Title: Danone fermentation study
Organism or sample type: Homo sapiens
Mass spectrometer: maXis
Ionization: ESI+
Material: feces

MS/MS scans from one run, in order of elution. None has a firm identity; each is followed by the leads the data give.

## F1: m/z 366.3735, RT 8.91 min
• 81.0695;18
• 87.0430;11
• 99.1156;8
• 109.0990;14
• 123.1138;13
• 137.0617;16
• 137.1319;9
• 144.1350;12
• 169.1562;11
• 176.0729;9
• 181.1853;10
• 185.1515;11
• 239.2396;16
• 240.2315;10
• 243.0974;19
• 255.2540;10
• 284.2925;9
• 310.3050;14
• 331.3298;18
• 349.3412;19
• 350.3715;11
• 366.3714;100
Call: Composition C24H48NO+; not identified further. A better scan would help confirm this.

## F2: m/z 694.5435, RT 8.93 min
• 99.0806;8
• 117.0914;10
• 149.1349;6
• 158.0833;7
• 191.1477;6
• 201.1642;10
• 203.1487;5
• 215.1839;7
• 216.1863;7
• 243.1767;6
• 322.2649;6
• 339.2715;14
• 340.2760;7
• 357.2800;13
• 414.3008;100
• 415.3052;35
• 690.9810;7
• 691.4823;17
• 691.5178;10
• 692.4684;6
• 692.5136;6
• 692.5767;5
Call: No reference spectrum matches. Formula: undetermined. By mass alone: 117.0914 C6H13O2+, 99.0806 C6H11O+.

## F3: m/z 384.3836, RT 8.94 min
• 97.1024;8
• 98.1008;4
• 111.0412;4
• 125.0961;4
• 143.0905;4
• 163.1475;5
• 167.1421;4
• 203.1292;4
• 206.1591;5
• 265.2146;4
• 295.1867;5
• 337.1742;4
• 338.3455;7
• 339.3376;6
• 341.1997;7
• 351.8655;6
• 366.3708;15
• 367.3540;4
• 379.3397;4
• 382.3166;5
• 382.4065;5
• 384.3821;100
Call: Composition C24H50NO2+; not identified further.

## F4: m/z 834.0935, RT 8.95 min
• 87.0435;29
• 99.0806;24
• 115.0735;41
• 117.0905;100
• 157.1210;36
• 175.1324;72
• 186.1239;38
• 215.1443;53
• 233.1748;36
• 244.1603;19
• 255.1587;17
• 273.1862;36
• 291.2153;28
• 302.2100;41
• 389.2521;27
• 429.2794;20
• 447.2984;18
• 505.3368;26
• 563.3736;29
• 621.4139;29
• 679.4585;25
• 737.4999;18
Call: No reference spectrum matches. Formula: undetermined. By mass alone: 99.0806 C6H11O+, 87.0435 C4H7O2+.

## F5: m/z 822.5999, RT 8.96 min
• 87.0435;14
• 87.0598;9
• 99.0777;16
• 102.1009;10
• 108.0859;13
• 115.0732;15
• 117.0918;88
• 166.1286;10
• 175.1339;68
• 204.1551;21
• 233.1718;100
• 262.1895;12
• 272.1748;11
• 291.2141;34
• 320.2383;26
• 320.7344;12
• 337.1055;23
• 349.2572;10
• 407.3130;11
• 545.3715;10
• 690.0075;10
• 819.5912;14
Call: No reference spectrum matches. Formula: undetermined. By mass alone: 117.0918 C6H13O2+, 87.0435 C4H7O2+.

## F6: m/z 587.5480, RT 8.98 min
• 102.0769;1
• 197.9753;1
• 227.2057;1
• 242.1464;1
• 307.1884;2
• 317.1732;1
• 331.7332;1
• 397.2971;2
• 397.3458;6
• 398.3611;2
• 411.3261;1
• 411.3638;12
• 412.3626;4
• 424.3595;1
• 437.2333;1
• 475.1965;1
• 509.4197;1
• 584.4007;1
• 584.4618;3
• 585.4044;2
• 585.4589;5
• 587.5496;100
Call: Tentative composition C36H72N2NaO2+. Another ion of the same compound would help confirm this.

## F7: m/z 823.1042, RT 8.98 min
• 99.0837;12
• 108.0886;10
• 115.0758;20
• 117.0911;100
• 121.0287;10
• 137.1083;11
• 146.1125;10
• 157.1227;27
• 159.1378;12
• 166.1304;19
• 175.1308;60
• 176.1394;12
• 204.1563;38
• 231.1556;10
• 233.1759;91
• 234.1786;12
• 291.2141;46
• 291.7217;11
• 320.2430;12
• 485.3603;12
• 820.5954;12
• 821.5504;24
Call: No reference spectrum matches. Formula: undetermined. By mass alone: 157.1227 C9H17O2+, 115.0758 C6H11O2+.

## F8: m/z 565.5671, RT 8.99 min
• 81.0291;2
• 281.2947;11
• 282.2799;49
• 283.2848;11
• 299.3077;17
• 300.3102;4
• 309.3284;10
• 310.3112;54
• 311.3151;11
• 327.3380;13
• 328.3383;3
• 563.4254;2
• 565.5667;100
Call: Likely N-[2-(hexadecanoylamino)ethyl]octadecanamide, CCCCCCCCCCCCCCCCCC(=O)NCCNC(=O)CCCCCCCCCCCCCCC or a close isomer (C36H72N2O2, [M+H]+). Class: Fatty Acyls. A better scan would help confirm this. Estimated probability 0.74.
Peak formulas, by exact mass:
565.5667 C36H73N2O2+ precursor
327.3380 C20H43N2O+
310.3112 C20H40NO+
282.2799 C18H36NO+
281.2947 C18H37N2+
Chance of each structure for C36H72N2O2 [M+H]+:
N-[2-(hexadecanoylamino)ethyl]octadecanamide, CCCCCCCCCCCCCCCCCC(=O)NCCNC(=O)CCCCCCCCCCCCCCC, p=0.74
none of these, p=0.26

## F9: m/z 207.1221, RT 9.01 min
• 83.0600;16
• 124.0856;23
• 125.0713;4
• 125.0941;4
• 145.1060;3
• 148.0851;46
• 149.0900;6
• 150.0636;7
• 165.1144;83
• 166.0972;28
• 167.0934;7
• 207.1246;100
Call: Composition C10H15N4O+; not identified further.

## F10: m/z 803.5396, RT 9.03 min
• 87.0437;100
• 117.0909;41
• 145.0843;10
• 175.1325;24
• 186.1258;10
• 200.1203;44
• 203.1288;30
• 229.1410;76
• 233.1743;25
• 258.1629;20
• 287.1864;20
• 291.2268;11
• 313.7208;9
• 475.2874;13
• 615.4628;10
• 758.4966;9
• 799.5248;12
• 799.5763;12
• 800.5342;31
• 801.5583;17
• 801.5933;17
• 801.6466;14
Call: Tentative composition C48H76NaO8+. A better scan would help confirm this. Estimated probability 0.72.
Peak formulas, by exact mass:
287.1864 C15H27O5+
233.1743 C12H25O4+
229.1410 C10H22NaO4+
203.1288 C10H19O4+
200.1203 C14H16O+•
175.1325 C9H19O3+
117.0909 C6H13O2+
87.0437 C4H7O2+

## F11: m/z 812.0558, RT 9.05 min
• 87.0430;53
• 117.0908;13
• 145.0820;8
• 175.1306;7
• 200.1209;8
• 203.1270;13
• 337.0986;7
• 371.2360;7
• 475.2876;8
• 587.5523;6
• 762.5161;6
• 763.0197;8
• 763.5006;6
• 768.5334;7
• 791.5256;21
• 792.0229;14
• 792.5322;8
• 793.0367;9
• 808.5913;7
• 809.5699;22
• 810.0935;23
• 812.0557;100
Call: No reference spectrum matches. Formula: undetermined. By mass alone: 87.0430 C4H7O2+.

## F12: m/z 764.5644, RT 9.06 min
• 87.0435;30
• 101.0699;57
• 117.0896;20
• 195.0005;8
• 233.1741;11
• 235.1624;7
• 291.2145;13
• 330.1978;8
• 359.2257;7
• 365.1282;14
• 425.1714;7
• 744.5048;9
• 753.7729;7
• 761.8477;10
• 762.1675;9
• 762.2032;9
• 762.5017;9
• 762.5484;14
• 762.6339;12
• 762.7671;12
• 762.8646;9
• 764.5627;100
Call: Composition C42H79NNaO9+; not identified further. Another ion of the same compound would help confirm this.

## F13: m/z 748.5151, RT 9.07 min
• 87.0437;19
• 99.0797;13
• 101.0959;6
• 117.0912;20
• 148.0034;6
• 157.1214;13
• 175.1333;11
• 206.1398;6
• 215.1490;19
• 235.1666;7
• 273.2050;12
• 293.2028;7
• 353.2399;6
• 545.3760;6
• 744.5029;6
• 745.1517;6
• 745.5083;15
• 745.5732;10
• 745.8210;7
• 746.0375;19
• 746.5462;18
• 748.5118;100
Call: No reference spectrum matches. Formula: undetermined. By mass alone: 117.0912 C6H13O2+, 87.0437 C4H7O2+.

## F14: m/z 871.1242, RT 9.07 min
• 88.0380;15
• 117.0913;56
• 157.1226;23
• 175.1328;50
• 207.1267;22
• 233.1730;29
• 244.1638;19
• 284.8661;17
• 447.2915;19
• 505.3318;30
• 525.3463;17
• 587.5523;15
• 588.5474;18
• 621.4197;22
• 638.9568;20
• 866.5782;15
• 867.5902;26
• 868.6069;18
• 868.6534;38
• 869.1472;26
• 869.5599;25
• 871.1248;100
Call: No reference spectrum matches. Formula: undetermined. By mass alone: 157.1226 C9H17O2+, 117.0913 C6H13O2+.

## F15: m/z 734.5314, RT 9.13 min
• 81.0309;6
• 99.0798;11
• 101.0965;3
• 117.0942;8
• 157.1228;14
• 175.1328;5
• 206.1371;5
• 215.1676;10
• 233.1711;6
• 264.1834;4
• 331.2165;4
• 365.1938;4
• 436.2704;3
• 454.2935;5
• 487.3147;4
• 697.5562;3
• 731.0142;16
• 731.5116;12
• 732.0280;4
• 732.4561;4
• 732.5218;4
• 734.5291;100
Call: Composition C44H73NNaO6+; not identified further. Another ion of the same compound would help confirm this.

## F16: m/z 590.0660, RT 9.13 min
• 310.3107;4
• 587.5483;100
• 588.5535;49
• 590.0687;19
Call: Likely inorganic or metal-containing ion. Estimated probability 0.80.

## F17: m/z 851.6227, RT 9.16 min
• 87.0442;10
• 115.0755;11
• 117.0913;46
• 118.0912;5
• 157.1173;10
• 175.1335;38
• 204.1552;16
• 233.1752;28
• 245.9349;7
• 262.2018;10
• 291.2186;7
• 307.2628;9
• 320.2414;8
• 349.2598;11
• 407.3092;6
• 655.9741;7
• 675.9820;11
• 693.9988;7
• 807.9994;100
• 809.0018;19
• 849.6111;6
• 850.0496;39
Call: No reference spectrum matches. Formula: undetermined. By mass alone: 117.0913 C6H13O2+, 115.0755 C6H11O2+, 87.0442 C4H7O2+.

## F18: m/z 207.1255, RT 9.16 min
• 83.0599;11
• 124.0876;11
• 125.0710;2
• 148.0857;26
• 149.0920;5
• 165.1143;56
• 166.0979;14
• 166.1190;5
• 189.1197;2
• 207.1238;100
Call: Tentative composition C10H15N4O+. A better scan would help confirm this.

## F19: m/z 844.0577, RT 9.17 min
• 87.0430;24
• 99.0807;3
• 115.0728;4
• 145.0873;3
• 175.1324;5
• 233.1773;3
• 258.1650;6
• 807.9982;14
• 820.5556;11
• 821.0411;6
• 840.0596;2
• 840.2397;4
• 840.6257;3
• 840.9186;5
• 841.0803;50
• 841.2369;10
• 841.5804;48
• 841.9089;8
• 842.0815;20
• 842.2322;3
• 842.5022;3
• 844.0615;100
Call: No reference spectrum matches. Formula: undetermined. By mass alone: 99.0807 C6H11O+, 87.0430 C4H7O2+.

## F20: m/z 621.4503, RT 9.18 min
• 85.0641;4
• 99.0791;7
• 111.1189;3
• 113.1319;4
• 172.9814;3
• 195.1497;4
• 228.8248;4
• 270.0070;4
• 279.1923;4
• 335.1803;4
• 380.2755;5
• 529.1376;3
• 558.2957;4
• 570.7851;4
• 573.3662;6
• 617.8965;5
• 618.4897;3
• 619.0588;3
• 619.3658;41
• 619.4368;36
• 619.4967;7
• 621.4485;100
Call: Tentative composition C38H62NaO5+. Another ion of the same compound would help confirm this.

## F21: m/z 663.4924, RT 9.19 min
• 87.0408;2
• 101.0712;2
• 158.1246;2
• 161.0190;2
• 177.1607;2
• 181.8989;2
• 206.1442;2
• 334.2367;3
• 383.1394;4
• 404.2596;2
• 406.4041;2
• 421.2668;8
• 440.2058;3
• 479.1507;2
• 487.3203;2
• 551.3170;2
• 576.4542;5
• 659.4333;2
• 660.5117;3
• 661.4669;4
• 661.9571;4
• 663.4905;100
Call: Tentative composition C36H68N2NaO7+. A better scan would help confirm this.

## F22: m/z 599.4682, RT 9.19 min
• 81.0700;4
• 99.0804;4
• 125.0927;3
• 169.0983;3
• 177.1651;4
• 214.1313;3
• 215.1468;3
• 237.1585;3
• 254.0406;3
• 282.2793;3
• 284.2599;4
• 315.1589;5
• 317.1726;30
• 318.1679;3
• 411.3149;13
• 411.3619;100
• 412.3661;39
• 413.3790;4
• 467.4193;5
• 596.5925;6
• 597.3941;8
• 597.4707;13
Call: Tentative composition C38H63O5+. Estimated probability 0.52.
Peak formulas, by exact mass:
413.3790 C29H49O+ loss of C9H14O4
411.3619 C29H47O+ loss of C9H16O4
317.1726 C19H25O4+
315.1589 C19H23O4+
81.0700 C6H9+
Chance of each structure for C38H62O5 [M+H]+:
C=C(C)C1CCC2(C(=O)OCCCCCC(=O)OCC)CCC3(C)C(CCC4C5(C)CCC(O)C(C)(C)C5CCC43C)C12, p=0.17
CC1(C(=O)OCCCCCCCCO)CCC2(C)CCC3(C)C(=CC(=O)C4C5(C)CCC(O)C(C)(C)C5CCC43C)C2C1, p=0.04
none of these, p=0.79
